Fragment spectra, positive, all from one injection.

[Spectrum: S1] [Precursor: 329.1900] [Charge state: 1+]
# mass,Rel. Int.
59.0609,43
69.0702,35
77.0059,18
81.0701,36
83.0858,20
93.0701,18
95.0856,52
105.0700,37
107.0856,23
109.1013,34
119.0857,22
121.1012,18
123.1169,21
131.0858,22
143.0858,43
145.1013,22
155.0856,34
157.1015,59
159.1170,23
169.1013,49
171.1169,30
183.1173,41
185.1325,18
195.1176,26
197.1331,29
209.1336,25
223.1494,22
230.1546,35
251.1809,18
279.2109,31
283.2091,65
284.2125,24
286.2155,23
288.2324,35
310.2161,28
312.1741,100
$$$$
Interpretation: Low-mass fragments fit 171.1169 C13H15+, 169.1013 C13H13+, 159.1170 C12H15+, 157.1015 C12H13+, 155.0856 C12H11+, 145.1013 C11H13+, 143.0858 C11H11+, 131.0858 C10H11+, 123.1169 C9H15+, 121.1012 C9H13+, 119.0857 C9H11+, 109.1013 C8H13+, 107.0856 C8H11+, 105.0700 C8H9+, 95.0856 C7H11+, 93.0701 C7H9+, 83.0858 C6H11+, 81.0701 C6H9+, 69.0702 C5H9+, 59.0609 C2H7N2+. Formula: undetermined. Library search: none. Observed at 4.3 min.

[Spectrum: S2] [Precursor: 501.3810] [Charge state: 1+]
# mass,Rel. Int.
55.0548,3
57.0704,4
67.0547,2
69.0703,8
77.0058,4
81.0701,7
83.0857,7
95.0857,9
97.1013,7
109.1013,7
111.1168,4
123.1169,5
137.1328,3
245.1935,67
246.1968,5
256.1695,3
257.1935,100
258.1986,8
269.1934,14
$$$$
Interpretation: Low-mass fragments fit 109.1013 C8H13+, 97.1013 C7H13+, 95.0857 C7H11+, 83.0857 C6H11+, 81.0701 C6H9+, 69.0703 C5H9+. Formula: undetermined. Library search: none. Observed at 4.3 min.

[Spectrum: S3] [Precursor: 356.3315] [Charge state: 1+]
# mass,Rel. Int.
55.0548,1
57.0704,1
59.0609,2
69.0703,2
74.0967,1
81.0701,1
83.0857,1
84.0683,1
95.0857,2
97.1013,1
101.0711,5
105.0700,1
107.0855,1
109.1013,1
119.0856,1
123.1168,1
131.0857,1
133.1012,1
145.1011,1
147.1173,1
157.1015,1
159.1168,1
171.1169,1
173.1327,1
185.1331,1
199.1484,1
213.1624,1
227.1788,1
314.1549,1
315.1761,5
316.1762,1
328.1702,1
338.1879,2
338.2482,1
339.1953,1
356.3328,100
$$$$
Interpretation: Low-mass fragments fit 173.1327 C13H17+, 171.1169 C13H15+, 159.1168 C12H15+, 157.1015 C12H13+, 147.1173 C11H15+, 145.1011 C11H13+, 133.1012 C10H13+, 131.0857 C10H11+, 123.1168 C9H15+, 119.0856 C9H11+, 109.1013 C8H13+, 107.0855 C8H11+, 105.0700 C8H9+, 101.0711 C4H9N2O+, 97.1013 C7H13+, 95.0857 C7H11+, 83.0857 C6H11+, 81.0701 C6H9+, 74.0967 C4H12N+, 69.0703 C5H9+, 59.0609 C2H7N2+, 57.0704 C4H9+, 55.0548 C4H7+. Formula: undetermined. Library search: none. Observed at 4.3 min.

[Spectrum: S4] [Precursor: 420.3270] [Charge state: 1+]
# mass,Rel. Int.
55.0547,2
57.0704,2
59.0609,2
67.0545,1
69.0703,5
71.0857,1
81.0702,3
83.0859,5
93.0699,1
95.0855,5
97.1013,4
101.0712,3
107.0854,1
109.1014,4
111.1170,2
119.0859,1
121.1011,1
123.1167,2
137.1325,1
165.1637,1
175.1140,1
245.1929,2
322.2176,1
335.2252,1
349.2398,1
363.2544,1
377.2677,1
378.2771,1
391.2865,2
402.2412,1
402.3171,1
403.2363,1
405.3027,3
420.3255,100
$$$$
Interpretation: Mass differences fit H2O to 402.3171. Formula candidates: C29H42NO+ (score 0.88, explains 81%). The first would be C29H41NO as [M+H]+. Assuming C29H42NO+: main product ions: 402.3171 C29H40N+, 378.2771 C26H36NO+, 322.2176 C22H28NO+, 165.1637 C12H21+, 137.1325 C10H17+, 123.1167 C9H15+, 121.1011 C9H13+, 119.0859 C9H11+, 111.1170 C8H15+, 109.1014 C8H13+, 107.0854 C8H11+, 97.1013 C7H13+, 95.0855 C7H11+, 93.0699 C7H9+, 83.0859 C6H11+, 81.0702 C6H9+, 71.0857 C5H11+, 69.0703 C5H9+, 67.0545 C5H7+, 57.0704 C4H9+, 55.0547 C4H7+. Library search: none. Observed at 4.4 min.

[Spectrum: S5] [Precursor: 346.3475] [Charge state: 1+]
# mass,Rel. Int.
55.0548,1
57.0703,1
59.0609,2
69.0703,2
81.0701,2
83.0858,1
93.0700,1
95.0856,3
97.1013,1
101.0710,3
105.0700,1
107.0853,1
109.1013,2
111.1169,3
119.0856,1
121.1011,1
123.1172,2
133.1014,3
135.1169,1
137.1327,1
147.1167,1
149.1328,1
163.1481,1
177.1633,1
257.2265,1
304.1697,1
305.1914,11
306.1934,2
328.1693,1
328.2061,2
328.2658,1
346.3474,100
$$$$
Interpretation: Low-mass fragments fit 163.1481 C12H19+, 149.1328 C11H17+, 147.1167 C11H15+, 137.1327 C10H17+, 135.1169 C10H15+, 133.1014 C10H13+, 123.1172 C9H15+, 121.1011 C9H13+, 119.0856 C9H11+, 111.1169 C8H15+, 109.1013 C8H13+, 107.0853 C8H11+, 105.0700 C8H9+, 101.0710 C4H9N2O+, 97.1013 C7H13+, 95.0856 C7H11+, 93.0700 C7H9+, 83.0858 C6H11+, 81.0701 C6H9+, 69.0703 C5H9+, 59.0609 C2H7N2+, 57.0703 C4H9+. Formula: undetermined. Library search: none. Observed at 4.4 min.

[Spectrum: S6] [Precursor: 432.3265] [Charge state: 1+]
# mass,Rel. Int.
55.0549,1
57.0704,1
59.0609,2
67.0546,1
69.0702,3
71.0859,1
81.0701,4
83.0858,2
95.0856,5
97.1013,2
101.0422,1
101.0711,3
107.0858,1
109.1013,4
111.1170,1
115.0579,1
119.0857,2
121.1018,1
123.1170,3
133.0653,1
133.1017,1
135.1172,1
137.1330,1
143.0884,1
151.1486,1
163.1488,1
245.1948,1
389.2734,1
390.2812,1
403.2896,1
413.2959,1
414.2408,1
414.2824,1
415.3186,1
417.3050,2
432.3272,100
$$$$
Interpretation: Mass differences fit C3H6 to 390.2812. Low-mass fragments fit 163.1488 C12H19+, 151.1486 C11H19+, 137.1330 C10H17+, 135.1172 C10H15+, 133.1017 C10H13+, 123.1170 C9H15+, 121.1018 C9H13+, 119.0857 C9H11+, 111.1170 C8H15+, 109.1013 C8H13+, 107.0858 C8H11+, 101.0711 C4H9N2O+, 97.1013 C7H13+, 95.0856 C7H11+, 83.0858 C6H11+, 81.0701 C6H9+, 71.0859 C5H11+, 69.0702 C5H9+, 67.0546 C5H7+, 59.0609 C2H7N2+, 57.0704 C4H9+, 55.0549 C4H7+. Formula candidates: C30H42NO+ (score 0.40, explains 74%). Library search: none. Observed at 4.4 min.

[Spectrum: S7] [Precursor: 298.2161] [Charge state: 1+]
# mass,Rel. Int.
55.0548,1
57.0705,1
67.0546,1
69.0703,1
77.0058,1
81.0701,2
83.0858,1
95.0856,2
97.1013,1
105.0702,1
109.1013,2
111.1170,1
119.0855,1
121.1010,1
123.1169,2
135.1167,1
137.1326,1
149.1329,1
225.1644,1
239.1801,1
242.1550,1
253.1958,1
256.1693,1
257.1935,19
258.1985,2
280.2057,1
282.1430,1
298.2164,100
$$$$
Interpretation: Ion formula C20H28NO+; adduct and structure open. Observed at 4.3 min.

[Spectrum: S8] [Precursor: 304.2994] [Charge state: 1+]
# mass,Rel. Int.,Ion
58.0656,19,C3H8N+
81.0701,1,
91.0543,57,C7H7+
92.0576,2,
95.0855,1,
105.0700,3,C8H9+
109.1012,1,
119.0856,2,
131.0857,2,
145.1013,2,C11H13+
157.1016,1,
159.1169,2,
171.1166,1,
173.1329,1,
212.2375,28,C14H30N+
213.2410,2,
286.1587,5,
304.2995,100,C21H38N+ (precursor)
$$$$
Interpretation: [M]+ of C21H38N; a weak lead is Benzododecinium, CCCCCCCCCCCC[N+](C)(C)Cc1ccccc1 or something close to it. Class: Benzene and substituted derivatives. Confidence 0.68. Observed at 4.3 min.
Chance of each structure for C21H38N [M]+: 0.68 Benzododecinium, CCCCCCCCCCCC[N+](C)(C)Cc1ccccc1; 0.32 other

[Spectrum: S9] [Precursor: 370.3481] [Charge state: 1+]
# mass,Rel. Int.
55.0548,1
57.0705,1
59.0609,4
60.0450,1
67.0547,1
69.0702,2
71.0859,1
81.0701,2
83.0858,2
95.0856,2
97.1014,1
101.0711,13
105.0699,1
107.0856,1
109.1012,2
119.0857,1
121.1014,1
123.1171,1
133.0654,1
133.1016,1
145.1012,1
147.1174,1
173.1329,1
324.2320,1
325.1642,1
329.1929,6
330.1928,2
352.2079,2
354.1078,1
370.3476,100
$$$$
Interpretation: Low-mass fragments fit 173.1329 C13H17+, 147.1174 C11H15+, 145.1012 C11H13+, 133.1016 C10H13+, 123.1171 C9H15+, 121.1014 C9H13+, 119.0857 C9H11+, 109.1012 C8H13+, 107.0856 C8H11+, 105.0699 C8H9+, 101.0711 C4H9N2O+, 97.1014 C7H13+, 95.0856 C7H11+, 83.0858 C6H11+, 81.0701 C6H9+, 71.0859 C5H11+, 69.0702 C5H9+, 60.0450 C2H6NO+, 59.0609 C2H7N2+, 57.0705 C4H9+, 55.0548 C4H7+. Formula: undetermined. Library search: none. Observed at 4.4 min.

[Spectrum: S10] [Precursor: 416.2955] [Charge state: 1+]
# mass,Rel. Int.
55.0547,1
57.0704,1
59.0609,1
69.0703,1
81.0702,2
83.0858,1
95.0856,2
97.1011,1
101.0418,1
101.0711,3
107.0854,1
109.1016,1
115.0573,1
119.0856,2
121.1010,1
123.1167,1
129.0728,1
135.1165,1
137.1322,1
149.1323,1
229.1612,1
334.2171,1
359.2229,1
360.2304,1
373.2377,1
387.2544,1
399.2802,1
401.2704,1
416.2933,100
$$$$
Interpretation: Low-mass fragments fit 149.1323 C11H17+, 137.1322 C10H17+, 135.1165 C10H15+, 123.1167 C9H15+, 121.1010 C9H13+, 119.0856 C9H11+, 109.1016 C8H13+, 107.0854 C8H11+, 101.0711 C4H9N2O+, 97.1011 C7H13+, 95.0856 C7H11+, 83.0858 C6H11+, 81.0702 C6H9+, 69.0703 C5H9+, 59.0609 C2H7N2+, 57.0704 C4H9+, 55.0547 C4H7+. Formula: undetermined. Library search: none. Observed at 4.3 min.

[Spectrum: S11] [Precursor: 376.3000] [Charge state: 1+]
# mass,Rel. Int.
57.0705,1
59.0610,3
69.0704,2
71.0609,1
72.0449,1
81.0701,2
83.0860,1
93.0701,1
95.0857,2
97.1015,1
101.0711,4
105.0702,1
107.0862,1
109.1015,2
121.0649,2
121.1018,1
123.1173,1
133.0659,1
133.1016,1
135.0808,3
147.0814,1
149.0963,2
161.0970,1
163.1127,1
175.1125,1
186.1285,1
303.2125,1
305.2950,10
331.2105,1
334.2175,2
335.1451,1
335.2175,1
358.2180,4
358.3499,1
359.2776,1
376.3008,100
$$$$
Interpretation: Low-mass fragments fit 163.1127 C11H15O+, 133.1016 C10H13+, 123.1173 C9H15+, 121.1018 C9H13+, 109.1015 C8H13+, 107.0862 C8H11+, 105.0702 C8H9+, 101.0711 C4H9N2O+, 97.1015 C7H13+, 95.0857 C7H11+, 93.0701 C7H9+, 83.0860 C6H11+, 81.0701 C6H9+, 72.0449 C3H6NO+, 71.0609 C3H7N2+, 69.0704 C5H9+, 59.0610 C2H7N2+, 57.0705 C4H9+. Formula: undetermined. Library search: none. Observed at 4.4 min.

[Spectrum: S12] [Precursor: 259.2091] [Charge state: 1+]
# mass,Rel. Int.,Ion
55.0548,10,C4H7+
57.0704,25,C4H9+
58.9955,1,
62.9904,7,CH3OS+
67.0546,2,C5H7+
69.0702,34,C5H9+
70.0735,1,
71.0859,22,C5H11+
73.0110,2,C3H5S+
77.0058,13,C2H5OS+
81.0701,6,C6H9+
83.0857,33,C6H11+
84.0890,1,
85.1013,14,C6H13+
87.0264,3,C4H7S+
91.0213,8,C3H7OS+
95.0856,5,C7H11+
97.1013,29,C7H13+
101.0419,2,C5H9S+
105.0370,7,C4H9OS+
109.1013,4,C8H13+
111.1170,16,C8H15+
115.0579,2,C6H11S+
119.0527,4,C5H11OS+
123.1168,3,C9H15+
125.1326,6,C9H17+
129.0733,2,C7H13S+
133.0683,6,C6H13OS+
137.1325,1,C10H17+
143.0890,1,
147.0840,3,C7H15OS+
161.0996,3,C8H17OS+
175.1152,2,C9H19OS+
189.1310,2,C10H21OS+
203.1465,2,C11H23OS+
259.2099,100,C15H31OS+ (precursor)
$$$$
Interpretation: Ion formula probably C15H31OS+. Confidence 0.59. Observed at 4.4 min.
Chance of each structure for C15H30OS [M+H]+: 0.10 1-sulfinylpentadecane, CCCCCCCCCCCCCCC=S=O; 0.90 other

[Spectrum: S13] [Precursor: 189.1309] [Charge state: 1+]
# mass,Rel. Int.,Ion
55.0548,12,C4H7+
57.0704,9,C4H9+
58.9955,1,
62.9904,10,CH3OS+
67.0546,2,C5H7+
69.0703,21,C5H9+
71.0859,8,C5H11+
73.0111,2,C3H5S+
73.0286,2,
77.0059,22,C2H5OS+
81.0701,7,C6H9+
83.0858,31,C6H11+
85.1014,3,C6H13+
87.0264,2,C4H7S+
91.0215,9,C3H7OS+
93.0369,1,
95.0857,6,C7H11+
97.1014,13,C7H13+
101.0421,3,C5H9S+
105.0369,3,C4H9OS+
107.0526,2,C4H11OS+
111.1170,3,C8H15+
115.0578,3,C6H11S+
119.0527,3,C5H11OS+
119.0857,3,
133.0682,2,C6H13OS+
133.1013,2,
146.0966,2,
147.0837,2,C7H15OS+
159.1048,6,
160.1121,4,
172.1124,2,
173.1191,3,
174.1284,4,
175.0995,2,
189.1310,100,C10H21OS+ (precursor)
$$$$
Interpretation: C10H21OS+; most likely C10H20OS as [M+H]+. No structure assigned. Confidence 0.89. Observed at 4.4 min.

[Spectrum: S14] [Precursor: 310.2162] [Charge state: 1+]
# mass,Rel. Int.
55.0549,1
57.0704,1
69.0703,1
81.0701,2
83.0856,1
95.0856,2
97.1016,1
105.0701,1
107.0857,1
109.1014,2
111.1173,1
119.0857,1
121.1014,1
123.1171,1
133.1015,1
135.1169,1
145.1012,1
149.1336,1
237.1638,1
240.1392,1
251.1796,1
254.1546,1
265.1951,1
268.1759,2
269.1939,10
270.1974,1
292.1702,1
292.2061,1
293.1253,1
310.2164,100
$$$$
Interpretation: Ion formula probably C21H28NO+. Observed at 4.4 min.

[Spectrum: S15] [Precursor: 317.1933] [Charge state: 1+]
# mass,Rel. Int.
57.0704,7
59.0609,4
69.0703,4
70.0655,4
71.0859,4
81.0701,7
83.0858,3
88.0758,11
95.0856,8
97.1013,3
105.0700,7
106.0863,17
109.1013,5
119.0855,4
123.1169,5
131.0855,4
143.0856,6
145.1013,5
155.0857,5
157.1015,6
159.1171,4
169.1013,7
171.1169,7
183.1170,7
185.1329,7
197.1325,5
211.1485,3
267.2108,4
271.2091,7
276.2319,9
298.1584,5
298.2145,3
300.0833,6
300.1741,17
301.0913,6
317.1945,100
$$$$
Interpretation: Low-mass fragments fit 171.1169 C13H15+, 169.1013 C13H13+, 159.1171 C12H15+, 157.1015 C12H13+, 155.0857 C12H11+, 145.1013 C11H13+, 143.0856 C11H11+, 131.0855 C10H11+, 123.1169 C9H15+, 119.0855 C9H11+, 109.1013 C8H13+, 106.0863 C4H12NO2+, 105.0700 C8H9+, 97.1013 C7H13+, 95.0856 C7H11+, 88.0758 C4H10NO+, 83.0858 C6H11+, 81.0701 C6H9+, 71.0859 C5H11+, 70.0655 C4H8N+, 69.0703 C5H9+, 59.0609 C2H7N2+, 57.0704 C4H9+. Commonly read as 70.0655 (proline immonium), though other structures fit. Formula: undetermined. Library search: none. Observed at 4.3 min.

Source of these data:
Source given for the study: environmental samples
Acquired on: Q Exactive
Study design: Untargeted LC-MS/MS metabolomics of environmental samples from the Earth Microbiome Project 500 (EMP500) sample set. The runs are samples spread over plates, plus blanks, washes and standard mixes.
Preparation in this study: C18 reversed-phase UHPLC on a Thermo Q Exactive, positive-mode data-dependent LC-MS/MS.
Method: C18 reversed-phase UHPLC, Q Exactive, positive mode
Dataset: EMP 500 Metabolomics
Keywords: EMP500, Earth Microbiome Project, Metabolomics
